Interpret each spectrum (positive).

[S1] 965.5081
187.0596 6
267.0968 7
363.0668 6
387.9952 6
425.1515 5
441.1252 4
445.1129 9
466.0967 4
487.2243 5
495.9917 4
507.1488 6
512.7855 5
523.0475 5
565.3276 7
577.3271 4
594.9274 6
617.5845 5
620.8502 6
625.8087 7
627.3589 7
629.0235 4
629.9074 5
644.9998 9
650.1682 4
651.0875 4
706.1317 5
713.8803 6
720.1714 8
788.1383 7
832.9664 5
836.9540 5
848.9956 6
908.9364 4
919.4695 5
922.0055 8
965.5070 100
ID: Best ion formula, uncertain: C48H78NaO18+. RT 5.3 min.

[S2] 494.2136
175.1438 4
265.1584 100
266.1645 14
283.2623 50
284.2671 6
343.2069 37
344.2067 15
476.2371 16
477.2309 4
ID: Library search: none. Formula candidates: C24H36N3O4S2+ (80% of fragment height). RT 8.5 min.

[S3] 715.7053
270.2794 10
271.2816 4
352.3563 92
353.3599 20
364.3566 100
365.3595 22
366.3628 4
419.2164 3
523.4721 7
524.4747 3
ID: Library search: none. Formula candidates: C47H91N2O2+ (49% of fragment height). RT 9.3 min.

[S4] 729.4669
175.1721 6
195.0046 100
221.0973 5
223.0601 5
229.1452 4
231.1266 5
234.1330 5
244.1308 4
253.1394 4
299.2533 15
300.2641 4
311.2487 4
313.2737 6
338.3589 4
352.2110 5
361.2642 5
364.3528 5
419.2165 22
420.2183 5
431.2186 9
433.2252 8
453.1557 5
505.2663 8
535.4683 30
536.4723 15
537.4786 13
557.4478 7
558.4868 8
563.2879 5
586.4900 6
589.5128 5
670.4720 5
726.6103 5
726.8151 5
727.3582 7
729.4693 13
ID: Best ion formula, uncertain: C37H71NaO10P+. RT 9.5 min.
Peaks: m/z 223.0601 C11H11O5+; m/z 313.2737 C19H37O3+; m/z 419.2165 C18H37NaO7P+; m/z 535.4683 C32H64NaO4+ loss of C5H7O6P; m/z 729.4693 precursor

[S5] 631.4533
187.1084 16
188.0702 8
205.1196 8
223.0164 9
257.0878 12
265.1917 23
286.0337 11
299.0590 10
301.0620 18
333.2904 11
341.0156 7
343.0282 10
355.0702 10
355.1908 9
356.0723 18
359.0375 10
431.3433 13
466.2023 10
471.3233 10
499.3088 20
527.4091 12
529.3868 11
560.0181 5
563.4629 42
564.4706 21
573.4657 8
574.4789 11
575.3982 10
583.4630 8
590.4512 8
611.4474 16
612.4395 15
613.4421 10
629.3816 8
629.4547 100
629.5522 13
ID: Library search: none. Formula: undetermined. Losses from the precursor: H2O to 613.4421, HF to 611.4474. RT 11.3 min.

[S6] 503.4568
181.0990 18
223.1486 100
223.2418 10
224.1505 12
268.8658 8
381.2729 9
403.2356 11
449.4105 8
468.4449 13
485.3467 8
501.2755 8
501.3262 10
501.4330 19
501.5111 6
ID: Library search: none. Formula candidates: C32H59N2O2+ (38% of fragment height). RT 11.3 min.

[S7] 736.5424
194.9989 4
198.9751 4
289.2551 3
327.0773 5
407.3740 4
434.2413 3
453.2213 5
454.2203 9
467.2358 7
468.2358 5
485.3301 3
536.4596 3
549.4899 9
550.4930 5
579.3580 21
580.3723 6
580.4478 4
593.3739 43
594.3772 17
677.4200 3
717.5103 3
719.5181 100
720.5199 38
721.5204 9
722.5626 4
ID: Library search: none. Formula candidates: C46H75NO4P+ (73% of fragment height). Losses from the precursor: NH3 to 719.5181. RT 12.0 min.

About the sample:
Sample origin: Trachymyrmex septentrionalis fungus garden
Acquired on: maXis
Method: C18 reversed phase, ESI, maXis Q-TOF
Extract: dichloromethane/methanol
Material: fungus garden
Study: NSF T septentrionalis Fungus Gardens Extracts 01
